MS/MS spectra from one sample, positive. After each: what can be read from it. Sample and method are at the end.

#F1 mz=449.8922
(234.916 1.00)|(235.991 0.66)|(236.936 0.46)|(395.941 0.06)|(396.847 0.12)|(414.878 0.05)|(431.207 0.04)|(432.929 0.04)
Reads as inorganic or metal-containing ion. Eluted at 46.1 min.

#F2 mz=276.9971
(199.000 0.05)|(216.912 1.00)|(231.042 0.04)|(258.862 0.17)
Reads as inorganic or metal-containing ion. Eluted at 43.5 min.

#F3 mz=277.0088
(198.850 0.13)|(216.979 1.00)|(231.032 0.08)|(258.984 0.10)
Reads as inorganic or metal-containing ion. Eluted at 42.0 min.

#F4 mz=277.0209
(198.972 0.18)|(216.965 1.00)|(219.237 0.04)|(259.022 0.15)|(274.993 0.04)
Reads as inorganic or metal-containing ion. Eluted at 45.5 min.

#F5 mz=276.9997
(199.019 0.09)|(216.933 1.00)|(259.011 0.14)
Reads as inorganic or metal-containing ion. Eluted at 43.3 min.

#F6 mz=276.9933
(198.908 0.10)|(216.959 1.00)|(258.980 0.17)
Reads as inorganic or metal-containing ion. Eluted at 44.4 min.

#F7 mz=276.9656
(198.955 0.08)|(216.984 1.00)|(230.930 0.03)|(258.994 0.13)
Reads as inorganic or metal-containing ion. Eluted at 42.2 min.

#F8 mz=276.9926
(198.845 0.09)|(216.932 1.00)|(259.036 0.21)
Reads as inorganic or metal-containing ion. Eluted at 43.7 min.

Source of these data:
Species: Natranaeroarchaeum aerophilus
Instrument: LTQ XL
Sample: material: archaeal biomass lipid extract; setting: hypersaline lake isolate
Project: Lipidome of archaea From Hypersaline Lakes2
